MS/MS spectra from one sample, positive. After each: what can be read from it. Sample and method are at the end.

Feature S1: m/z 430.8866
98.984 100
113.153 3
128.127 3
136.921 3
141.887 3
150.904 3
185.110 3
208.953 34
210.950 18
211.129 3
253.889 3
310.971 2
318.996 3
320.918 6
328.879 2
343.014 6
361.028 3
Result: Likely inorganic or metal-containing ion. Retention time: 15 s.

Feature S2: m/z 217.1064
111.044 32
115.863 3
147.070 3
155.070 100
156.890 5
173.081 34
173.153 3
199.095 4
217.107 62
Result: Ion formula probably C10H17O5+. This spectrum alone may not be enough to confirm it. Retention time: 16 s.
Assigned peaks: m/z 111.044 C6H7O2+; m/z 155.070 C8H11O3+ (C2H6O2 lost); m/z 173.081 C8H13O4+ (C2H4O lost); m/z 217.107 C10H17O5+ (precursor)
Chance of each structure: bis(2-hydroxyethyl) hexanedioate, O=C(CCCCC(=O)OCCO)OCCO as [M+H-H2O]+, p=10%; Lactone G (AA-DEG), O=C1CCCCC(=O)OCCOCCO1 as [M+H]+, p=10%; 6-[2-(2-hydroxyethoxy)ethoxy]-6-oxohexanoic acid, O=C(O)CCCCC(=O)OCCOCCO as [M+H-H2O]+, p=7%; other, p=73%

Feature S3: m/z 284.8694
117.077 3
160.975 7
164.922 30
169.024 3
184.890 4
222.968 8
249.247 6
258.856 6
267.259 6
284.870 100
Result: Likely inorganic or metal-containing ion. Retention time: 29 s.

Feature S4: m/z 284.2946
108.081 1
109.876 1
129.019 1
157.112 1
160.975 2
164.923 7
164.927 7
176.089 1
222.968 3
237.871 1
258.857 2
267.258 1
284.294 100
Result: Ion formula probably C18H38NO+. Retention time: 33 s.

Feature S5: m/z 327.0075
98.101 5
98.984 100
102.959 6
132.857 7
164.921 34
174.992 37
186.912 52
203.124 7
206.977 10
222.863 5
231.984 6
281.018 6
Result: Ion formula probably C9H19Cl3O4P+. Retention time: 40 s.

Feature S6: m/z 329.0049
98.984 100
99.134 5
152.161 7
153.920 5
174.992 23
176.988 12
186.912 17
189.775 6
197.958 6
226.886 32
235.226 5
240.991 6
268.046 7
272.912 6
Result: Likely inorganic or metal-containing ion. Retention time: 41 s.

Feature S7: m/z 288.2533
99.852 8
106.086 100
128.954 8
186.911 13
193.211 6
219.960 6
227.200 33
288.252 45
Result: [M+H]+ of C16H33NO3; a weak lead is Lauryl diethanolamide, CCCCCCCCCCCC(=O)N(CCO)CCO or something close to it. Retention time: 48 s.
Assigned peaks: m/z 106.086 C4H12NO2+; m/z 227.200 C14H27O2+ (C2H7NO lost); m/z 288.252 C16H34NO3+ (precursor)
Chance of each structure for C16H33NO3 [M+H]+: Lauryl diethanolamide, CCCCCCCCCCCC(=O)N(CCO)CCO, p=52%; other, p=48%

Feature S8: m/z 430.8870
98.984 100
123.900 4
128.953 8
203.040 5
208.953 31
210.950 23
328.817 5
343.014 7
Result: Likely inorganic or metal-containing ion. Retention time: 76 s.

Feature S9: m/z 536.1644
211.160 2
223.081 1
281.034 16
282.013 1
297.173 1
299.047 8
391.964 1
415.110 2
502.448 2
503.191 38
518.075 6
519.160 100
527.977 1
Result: Likely siloxane background ion. A better scan would help confirm this. Retention time: 84 s.

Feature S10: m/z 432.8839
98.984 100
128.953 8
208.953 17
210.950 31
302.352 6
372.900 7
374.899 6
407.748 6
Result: Likely inorganic or metal-containing ion. Retention time: 88 s.

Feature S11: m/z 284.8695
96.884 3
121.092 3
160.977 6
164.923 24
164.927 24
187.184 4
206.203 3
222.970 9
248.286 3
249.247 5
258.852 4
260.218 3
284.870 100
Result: Likely inorganic or metal-containing ion. Retention time: 91 s.

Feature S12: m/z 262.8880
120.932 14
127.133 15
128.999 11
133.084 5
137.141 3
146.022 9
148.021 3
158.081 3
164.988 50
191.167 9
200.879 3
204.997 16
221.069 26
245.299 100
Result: Likely inorganic or metal-containing ion. A better scan would help confirm this. Retention time: 93 s.

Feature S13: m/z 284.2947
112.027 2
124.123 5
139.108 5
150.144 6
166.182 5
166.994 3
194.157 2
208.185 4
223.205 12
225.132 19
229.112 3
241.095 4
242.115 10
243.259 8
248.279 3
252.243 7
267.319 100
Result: Ion formula probably C18H38NO+. A better scan would help confirm this. Much of the strong signal is not assigned to this ion. Retention time: 97 s.

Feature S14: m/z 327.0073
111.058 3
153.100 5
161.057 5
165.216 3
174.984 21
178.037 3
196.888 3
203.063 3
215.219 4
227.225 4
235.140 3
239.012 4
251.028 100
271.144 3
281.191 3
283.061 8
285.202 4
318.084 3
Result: Composition C9H19Cl3O4P+; not identified further. A better scan would help confirm this. Retention time: 103 s.
Chance of each structure for C9H18Cl3O4P [M+H]+: Tris(1-chloro-2-propyl)phosphate, CC(CCl)OP(=O)(OC(C)CCl)OC(C)CCl, p=30%; bis(1-chloropropan-2-yl) 2-chloropropyl phosphate, CC(Cl)COP(=O)(OC(C)CCl)OC(C)CCl, p=3%; other, p=67%

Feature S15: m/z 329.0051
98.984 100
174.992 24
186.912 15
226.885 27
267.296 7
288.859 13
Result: Likely inorganic or metal-containing ion. Retention time: 103 s.

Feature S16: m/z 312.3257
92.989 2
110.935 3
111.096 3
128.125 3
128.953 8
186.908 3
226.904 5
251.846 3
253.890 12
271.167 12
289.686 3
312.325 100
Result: Composition C20H42NO+; not identified further. A better scan would help confirm this. Retention time: 111 s.

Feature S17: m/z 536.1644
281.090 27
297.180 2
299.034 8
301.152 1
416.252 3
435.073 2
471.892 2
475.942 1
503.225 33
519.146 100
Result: Likely siloxane background ion. A better scan would help confirm this. Retention time: 147 s.

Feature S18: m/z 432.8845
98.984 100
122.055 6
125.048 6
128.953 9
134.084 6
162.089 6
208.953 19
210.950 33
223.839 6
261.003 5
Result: Likely inorganic or metal-containing ion. Retention time: 150 s.

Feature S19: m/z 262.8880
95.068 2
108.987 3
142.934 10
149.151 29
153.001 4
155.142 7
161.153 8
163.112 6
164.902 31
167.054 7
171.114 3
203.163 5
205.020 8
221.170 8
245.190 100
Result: Likely inorganic or metal-containing ion. A better scan would help confirm this. Retention time: 154 s.

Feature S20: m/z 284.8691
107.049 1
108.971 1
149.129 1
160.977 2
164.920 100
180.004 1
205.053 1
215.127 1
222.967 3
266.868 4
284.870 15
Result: Likely inorganic or metal-containing ion. Retention time: 155 s.

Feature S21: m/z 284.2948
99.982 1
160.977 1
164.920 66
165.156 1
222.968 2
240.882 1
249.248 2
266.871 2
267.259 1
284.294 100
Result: Ion formula probably C18H38NO+. Retention time: 156 s.

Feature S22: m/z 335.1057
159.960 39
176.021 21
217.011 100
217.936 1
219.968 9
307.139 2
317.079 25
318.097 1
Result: Likely Penicillin G, CC1(C)SC2C(NC(=O)Cc3ccccc3)C(=O)N2C1C(=O)O or a close isomer (C16H18N2O4S, [M+H]+). A better scan would help confirm this. Retention time: 167 s.
Chance of each structure for C16H18N2O4S [M+H]+: Penicillin G, CC1(C)SC2C(NC(=O)Cc3ccccc3)C(=O)N2C1C(=O)O, p=83%; benzylpenicillenic acid, CC(C)(S)C(NC=C1N=C(Cc2ccccc2)OC1=O)C(=O)O, p=3%; other, p=14%

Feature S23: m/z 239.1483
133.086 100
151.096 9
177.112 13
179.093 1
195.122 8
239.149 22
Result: Tentatively pentaethylene glycol, OCCOCCOCCOCCOCCO (C10H22O6, [M+H]+). Retention time: 177 s.
Assigned peaks: m/z 133.086 C6H13O3+; m/z 151.096 C6H15O4+ (C4H8O2 lost); m/z 177.112 C8H17O4+ (C2H6O2 lost); m/z 195.122 C8H19O5+ (C2H4O lost); m/z 239.149 C10H23O6+ (precursor)
Chance of each structure for C10H22O6 [M+H]+: pentaethylene glycol, OCCOCCOCCOCCOCCO, p=68%; other, p=32%

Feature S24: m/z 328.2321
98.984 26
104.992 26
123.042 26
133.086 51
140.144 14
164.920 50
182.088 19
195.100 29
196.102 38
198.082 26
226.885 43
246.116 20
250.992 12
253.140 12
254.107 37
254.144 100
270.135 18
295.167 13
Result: Ion formula probably C14H34NO7+. A better scan would help confirm this. Retention time: 200 s.

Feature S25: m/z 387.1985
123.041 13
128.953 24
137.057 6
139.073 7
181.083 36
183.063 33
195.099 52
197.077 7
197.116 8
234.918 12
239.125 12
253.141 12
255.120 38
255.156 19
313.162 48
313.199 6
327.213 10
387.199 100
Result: Ion C17H32NaO8+, likely [M+Na]+ of C17H32O8; structure open. Retention time: 205 s.
Assigned peaks: m/z 123.041 C5H8NaO2+; m/z 137.057 C6H10NaO2+; m/z 139.073 C6H12NaO2+; m/z 181.083 C8H14NaO3+; m/z 183.063 C7H12NaO4+; m/z 195.099 C9H16NaO3+; m/z 239.125 C11H20NaO4+; m/z 253.141 C12H22NaO4+; m/z 255.120 C11H20NaO5+; m/z 255.156 C12H24NaO4+; m/z 313.162 C14H26NaO6+ (C3H6O2 lost); m/z 313.199 C15H30NaO5+ (C2H2O3 lost); m/z 387.199 C17H32NaO8+ (precursor)

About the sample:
Source: Homo sapiens
Mass spectrometer: LTQ Orbitrap Velos
Sample: method: lipidomics, positive mode; material: Calu-3 2B4 cells; time: 12 hours; treatment: MERS-CoV delta4b mutant infection
Data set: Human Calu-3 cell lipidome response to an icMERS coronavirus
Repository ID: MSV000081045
